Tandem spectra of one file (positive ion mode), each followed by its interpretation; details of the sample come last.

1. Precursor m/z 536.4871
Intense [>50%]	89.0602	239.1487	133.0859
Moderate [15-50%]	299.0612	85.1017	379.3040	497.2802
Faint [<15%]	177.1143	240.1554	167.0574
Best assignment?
Low-mass fragments fit 133.0859 C6H13O3+, 89.0602 C4H9O2+, 85.1017 C6H13+. Commonly read as 133.0859 (polyethylene glycol unit), 89.0602 (polyethylene glycol unit), though other structures fit. No formula scored well. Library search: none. Retention time: 6.5 min.

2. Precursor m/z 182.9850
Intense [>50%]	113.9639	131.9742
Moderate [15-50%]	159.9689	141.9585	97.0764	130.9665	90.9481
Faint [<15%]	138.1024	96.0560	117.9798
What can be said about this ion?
Likely inorganic or metal-containing ion. Retention time: 6.5 min.

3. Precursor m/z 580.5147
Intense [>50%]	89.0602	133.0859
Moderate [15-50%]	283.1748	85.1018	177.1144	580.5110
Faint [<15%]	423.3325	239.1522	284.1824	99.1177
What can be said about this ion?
Best ion formula, uncertain: C32H70NO7+. Class: Organooxygen compounds. Retention time: 6.6 min.
Fragment ions: 580.5110 = precursor; 423.3325 = C22H47O7+; 283.1748 = C12H27O7+; 85.1018 = C6H13+

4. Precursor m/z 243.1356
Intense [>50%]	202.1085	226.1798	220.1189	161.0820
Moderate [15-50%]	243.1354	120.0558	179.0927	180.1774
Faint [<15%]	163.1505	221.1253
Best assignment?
The ion is C12H15N6+. Another ion of the same compound would help confirm this. Retention time: 6.6 min.

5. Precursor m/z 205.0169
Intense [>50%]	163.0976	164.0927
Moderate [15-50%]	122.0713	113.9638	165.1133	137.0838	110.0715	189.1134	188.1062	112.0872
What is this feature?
No formula scored well. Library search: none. Retention time: 6.6 min.

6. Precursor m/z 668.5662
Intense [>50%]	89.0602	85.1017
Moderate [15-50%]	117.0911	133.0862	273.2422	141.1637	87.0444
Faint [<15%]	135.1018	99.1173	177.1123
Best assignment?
Likely formula C36H74O9 ([M+NH4]+, ion C36H78NO9+). Retention time: 6.6 min.
Possible structures for C36H74O9 [M+NH4]+ (probability): CCCCCCCCCCOCCOCCOCCOCCOCCOCCOCCOCCOCCCCCCCCCC 0.26; CCCCCCCCCCCCCCCCCCCCOCCOCCOCCOCCOCCOCCOCCOCCO (in silico) 0.07; other 0.67
Fragment ions: 273.2422 = C16H33O3+; 141.1637 = C10H21+; 135.1018 = C6H15O3+; 117.0911 = C6H13O2+; 99.1173 = C7H15+; 87.0444 = C4H7O2+; 85.1017 = C6H13+

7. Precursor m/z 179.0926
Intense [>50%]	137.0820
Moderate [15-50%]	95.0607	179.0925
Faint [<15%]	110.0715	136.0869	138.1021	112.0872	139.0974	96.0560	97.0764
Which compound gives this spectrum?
Likely formula C8H10N4O ([M+H]+, ion C8H11N4O+). Retention time: 6.6 min.
Fragment ions: 179.0925 = precursor; 137.0820 = C6H9N4+ loss of C2H2O; 136.0869 = C7H10N3+ loss of HNCO; 112.0872 = C5H10N3+ loss of C3HNO; 110.0715 = C5H8N3+ loss of C3H3NO; 97.0764 = C5H9N2+ loss of C3H2N2O; 96.0560 = C4H6N3+ loss of C4H5NO; 95.0607 = C5H7N2+ loss of C3H4N2O

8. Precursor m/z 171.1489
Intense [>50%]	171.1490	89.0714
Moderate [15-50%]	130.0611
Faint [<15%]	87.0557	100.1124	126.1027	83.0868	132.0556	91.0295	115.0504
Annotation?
Best ion formula, uncertain: C9H19N2O+. Retention time: 6.6 min.

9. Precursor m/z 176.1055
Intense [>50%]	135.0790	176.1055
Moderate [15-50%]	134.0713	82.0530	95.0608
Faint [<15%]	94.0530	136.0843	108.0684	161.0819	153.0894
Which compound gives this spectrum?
Low-mass fragments fit 134.0713 C7H8N3+. No formula scored well. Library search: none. Retention time: 6.6 min.

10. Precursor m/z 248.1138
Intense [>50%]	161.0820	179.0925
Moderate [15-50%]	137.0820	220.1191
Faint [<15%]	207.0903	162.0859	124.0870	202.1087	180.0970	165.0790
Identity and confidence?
Best ion formula, uncertain: C11H14N5O2+. Retention time: 6.6 min.
Fragment ions: 220.1191 = C10H14N5O+ loss of CO; 202.1087 = C10H12N5+ loss of CH2O2; 179.0925 = C8H11N4O+ loss of C3H3NO; 161.0820 = C8H9N4+ loss of C3H5NO2; 137.0820 = C6H9N4+; 124.0870 = C6H10N3+

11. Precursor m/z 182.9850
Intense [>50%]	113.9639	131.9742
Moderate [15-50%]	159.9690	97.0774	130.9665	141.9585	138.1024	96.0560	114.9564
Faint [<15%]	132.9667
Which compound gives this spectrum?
Likely inorganic or metal-containing ion. This scan alone may not settle the call. Retention time: 6.6 min.

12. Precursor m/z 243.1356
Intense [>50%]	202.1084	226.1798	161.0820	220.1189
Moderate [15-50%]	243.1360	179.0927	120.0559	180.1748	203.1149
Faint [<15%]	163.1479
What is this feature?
The ion is C12H15N6+. Another ion of the same compound would help confirm this. Retention time: 6.7 min.

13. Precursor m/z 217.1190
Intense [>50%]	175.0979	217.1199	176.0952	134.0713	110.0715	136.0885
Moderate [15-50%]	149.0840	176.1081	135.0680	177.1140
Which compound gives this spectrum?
Best ion formula, uncertain: C10H13N6+. This scan alone may not settle the call. Retention time: 6.7 min.

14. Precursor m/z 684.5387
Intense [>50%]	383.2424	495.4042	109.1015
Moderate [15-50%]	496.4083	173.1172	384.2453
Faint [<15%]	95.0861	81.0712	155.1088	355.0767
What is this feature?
Best ion formula, uncertain: C39H74NO8+. Retention time: 6.7 min.
Fragment ions: 495.4042 = C30H55O5+; 173.1172 = C9H17O3+; 109.1015 = C8H13+; 95.0861 = C7H11+

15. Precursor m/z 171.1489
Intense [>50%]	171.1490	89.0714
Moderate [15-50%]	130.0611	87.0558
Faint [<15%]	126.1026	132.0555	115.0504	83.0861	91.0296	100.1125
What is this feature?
Best ion formula, uncertain: C9H19N2O+. Retention time: 6.7 min.
Fragment ions: 171.1490 = precursor; 100.1125 = C6H14N+ loss of C3H5NO; 89.0714 = C3H9N2O+ loss of C6H10; 87.0558 = C3H7N2O+ loss of C6H12; 83.0861 = C6H11+ loss of C3H8N2O

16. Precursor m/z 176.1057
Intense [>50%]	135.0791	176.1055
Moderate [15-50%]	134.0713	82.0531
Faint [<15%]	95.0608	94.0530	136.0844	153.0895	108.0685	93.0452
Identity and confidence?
Low-mass fragments fit 134.0713 C7H8N3+. No formula scored well. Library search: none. Retention time: 6.7 min.

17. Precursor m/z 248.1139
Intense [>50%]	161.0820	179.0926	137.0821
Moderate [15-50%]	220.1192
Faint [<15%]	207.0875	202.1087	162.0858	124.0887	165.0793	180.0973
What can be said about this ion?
Losses from the precursor: CO to 220.1192, CH2O2 to 202.1087. Low-mass fragments fit 137.0821 C6H9N4+. No formula scored well. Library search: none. Retention time: 6.7 min.

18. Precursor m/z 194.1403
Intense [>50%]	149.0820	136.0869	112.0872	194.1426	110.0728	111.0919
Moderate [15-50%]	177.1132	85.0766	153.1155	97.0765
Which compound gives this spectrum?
Losses from the precursor: C2H7N to 149.0820. Candidate ion formulas, none certain: C9H16N5+ (66% of fragment height). Under C9H16N5+: main product ions: 149.0820 C7H9N4+, 136.0869 C7H10N3+, 112.0872 C5H10N3+, 111.0919 C6H11N2+, 97.0765 C5H9N2+, 85.0766 C4H9N2+. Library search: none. Retention time: 6.7 min.

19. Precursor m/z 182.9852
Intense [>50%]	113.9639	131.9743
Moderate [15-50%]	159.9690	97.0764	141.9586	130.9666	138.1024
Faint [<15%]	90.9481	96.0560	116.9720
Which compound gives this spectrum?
Likely inorganic or metal-containing ion. Retention time: 6.7 min.

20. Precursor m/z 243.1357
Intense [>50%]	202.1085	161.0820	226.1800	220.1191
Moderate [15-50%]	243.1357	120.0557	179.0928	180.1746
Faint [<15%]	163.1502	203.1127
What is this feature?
Best ion formula, uncertain: C12H15N6+. Another ion of the same compound would help confirm this. Retention time: 6.8 min.

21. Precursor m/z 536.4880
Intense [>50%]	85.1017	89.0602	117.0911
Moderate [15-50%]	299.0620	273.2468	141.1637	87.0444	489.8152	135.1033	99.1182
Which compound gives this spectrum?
Likely formula C30H62O6 ([M+NH4]+, ion C30H66NO6+). This scan alone may not settle the call. Retention time: 6.8 min.
Possible structures for C30H62O6 [M+NH4]+ (probability): CCCCCCCCCCOCCOCCOCCOCCOCCOCCCCCCCCCC 0.18; CCCCCCCCCCCCCCCCCCCCOCCOCCOCCOCCOCCO (in silico) 0.07; other 0.75
Fragment ions: 141.1637 = C10H21+; 117.0911 = C6H13O2+; 87.0444 = C4H7O2+; 85.1017 = C6H13+

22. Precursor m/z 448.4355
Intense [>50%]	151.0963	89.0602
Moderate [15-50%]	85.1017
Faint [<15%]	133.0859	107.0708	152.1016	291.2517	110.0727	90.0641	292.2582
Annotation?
Likely formula C26H54O4 ([M+NH4]+, ion C26H58NO4+). Class: Organooxygen compounds. Retention time: 6.8 min.
Possible structures for C26H54O4 [M+NH4]+ (probability): 2-[2-(2-icosoxyethoxy)ethoxy]ethanol, CCCCCCCCCCCCCCCCCCCCOCCOCCOCCO 0.30; 1-[2-[2-(2-decoxyethoxy)ethoxy]ethoxy]decane, CCCCCCCCCCOCCOCCOCCOCCCCCCCCCC 0.30; CC(C)CCCC(C)CCCC(C)CCCC(C)CCOCCOCCOCCO 0.05; CC(C)CCCC(C)CCOCCOCCOCCOCCC(C)CCCC(C)C 0.04; other 0.31
Fragment ions: 151.0963 = C6H15O4+; 107.0708 = C4H11O3+; 85.1017 = C6H13+

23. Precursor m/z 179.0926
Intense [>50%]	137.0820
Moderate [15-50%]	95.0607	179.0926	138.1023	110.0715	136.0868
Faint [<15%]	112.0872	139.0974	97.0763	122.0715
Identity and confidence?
Likely formula C8H10N4O ([M+H]+, ion C8H11N4O+). Retention time: 6.8 min.
Fragment ions: 179.0926 = precursor; 137.0820 = C6H9N4+ loss of C2H2O; 136.0868 = C7H10N3+ loss of HNCO; 122.0715 = C6H8N3+ loss of C2H3NO; 112.0872 = C5H10N3+ loss of C3HNO; 110.0715 = C5H8N3+ loss of C3H3NO; 97.0763 = C5H9N2+ loss of C3H2N2O; 95.0607 = C5H7N2+ loss of C3H4N2O

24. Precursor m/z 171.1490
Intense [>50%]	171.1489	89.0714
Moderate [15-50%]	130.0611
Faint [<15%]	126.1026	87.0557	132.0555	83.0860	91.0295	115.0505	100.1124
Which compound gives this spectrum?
Best ion formula, uncertain: C9H19N2O+. Retention time: 6.8 min.
Fragment ions: 171.1489 = precursor; 100.1124 = C6H14N+ loss of C3H5NO; 89.0714 = C3H9N2O+ loss of C6H10; 87.0557 = C3H7N2O+ loss of C6H12; 83.0860 = C6H11+ loss of C3H8N2O

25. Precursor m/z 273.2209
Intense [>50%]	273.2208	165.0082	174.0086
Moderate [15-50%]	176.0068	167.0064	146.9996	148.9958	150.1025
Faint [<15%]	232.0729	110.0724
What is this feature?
Best ion formula, uncertain: C19H29O+. This scan alone may not settle the call. Some main peaks are unassigned, so the spectrum may be mixed. Retention time: 6.8 min.

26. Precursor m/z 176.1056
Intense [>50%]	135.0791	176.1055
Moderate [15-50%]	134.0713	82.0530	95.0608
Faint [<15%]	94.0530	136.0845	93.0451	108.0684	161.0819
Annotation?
Low-mass fragments fit 134.0713 C7H8N3+. No formula scored well. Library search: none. Retention time: 6.8 min.

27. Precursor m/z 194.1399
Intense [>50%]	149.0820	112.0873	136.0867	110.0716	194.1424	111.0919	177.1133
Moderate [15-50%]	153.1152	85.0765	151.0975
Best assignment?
Losses from the precursor: NH3 to 177.1133, C2H7N to 149.0820. Low-mass fragments fit 149.0820 C7H9N4+, 112.0873 C5H10N3+, 111.0919 C6H11N2+, 110.0716 C5H8N3+, 85.0765 C4H9N2+. Commonly read as 110.0716 (histidine immonium), though other structures fit. No formula scored well. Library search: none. Retention time: 6.8 min.

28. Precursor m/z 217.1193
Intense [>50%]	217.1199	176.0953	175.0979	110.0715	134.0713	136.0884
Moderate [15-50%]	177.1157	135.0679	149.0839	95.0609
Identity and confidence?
Best ion formula, uncertain: C10H13N6+. This scan alone may not settle the call. Retention time: 6.8 min.

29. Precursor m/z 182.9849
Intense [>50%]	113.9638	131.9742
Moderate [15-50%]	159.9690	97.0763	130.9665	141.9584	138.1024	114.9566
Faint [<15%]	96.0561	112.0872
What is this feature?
Likely inorganic or metal-containing ion. Retention time: 6.8 min.

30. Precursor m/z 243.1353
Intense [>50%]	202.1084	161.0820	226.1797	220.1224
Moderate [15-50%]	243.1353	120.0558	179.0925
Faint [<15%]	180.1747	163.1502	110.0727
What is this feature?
The ion is C12H15N6+. Another ion of the same compound would help confirm this. Retention time: 6.9 min.

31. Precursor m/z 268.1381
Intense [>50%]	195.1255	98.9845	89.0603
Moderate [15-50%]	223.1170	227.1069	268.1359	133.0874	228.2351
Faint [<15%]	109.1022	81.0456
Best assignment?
Losses from the precursor: CH3NO to 223.1170. Low-mass fragments fit 89.0603 C4H9O2+. Commonly read as 89.0603 (polyethylene glycol unit), though other structures fit. No formula scored well. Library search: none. Retention time: 6.9 min.

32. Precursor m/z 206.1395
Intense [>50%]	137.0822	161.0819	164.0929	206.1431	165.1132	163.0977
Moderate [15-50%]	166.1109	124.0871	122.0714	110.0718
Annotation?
Losses from the precursor: C3H6 to 164.0929, C2H7N to 161.0819. Low-mass fragments fit 137.0822 C6H9N4+, 124.0871 C6H10N3+, 122.0714 C6H8N3+, 110.0718 C5H8N3+. Commonly read as 110.0718 (histidine immonium), though other structures fit. No formula scored well. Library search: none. Retention time: 6.9 min.

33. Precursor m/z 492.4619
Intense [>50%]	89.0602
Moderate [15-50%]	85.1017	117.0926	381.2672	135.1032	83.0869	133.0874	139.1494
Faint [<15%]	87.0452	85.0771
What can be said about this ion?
Likely formula C28H58O5 ([M+NH4]+, ion C28H62NO5+). Retention time: 6.9 min.
Possible structures for C28H58O5 [M+NH4]+ (probability): 2-[2-[2-(2-icosoxyethoxy)ethoxy]ethoxy]ethanol, CCCCCCCCCCCCCCCCCCCCOCCOCCOCCOCCO 0.08; 1-[2-[2-[2-(2-decoxyethoxy)ethoxy]ethoxy]ethoxy]decane, CCCCCCCCCCOCCOCCOCCOCCOCCCCCCCCCC 0.04; other 0.88
Fragment ions: 139.1494 = C10H19+; 87.0452 = C4H7O2+; 85.1017 = C6H13+

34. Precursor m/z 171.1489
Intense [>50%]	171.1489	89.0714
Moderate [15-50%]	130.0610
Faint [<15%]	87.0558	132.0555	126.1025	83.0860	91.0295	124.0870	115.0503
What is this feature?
Likely formula C9H18N2O ([M+H]+, ion C9H19N2O+). This scan alone may not settle the call. Retention time: 6.9 min.
Possible structures for C9H18N2O [M+H]+ (probability): 2-amino-N-cyclohexylpropanamide, CC(N)C(=O)NC1CCCCC1 0.18; 1-Cyclohexyl-3-ethylurea, CCNC(=O)NC1CCCCC1 0.08; other 0.74
Fragment ions: 171.1489 = precursor; 89.0714 = C3H9N2O+ loss of C6H10; 87.0558 = C3H7N2O+ loss of C6H12; 83.0860 = C6H11+ loss of C3H8N2O

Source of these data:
Instrument: Orbitrap (Q-Exactive)
Study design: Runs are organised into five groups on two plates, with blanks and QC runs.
Run type: blank
Accession: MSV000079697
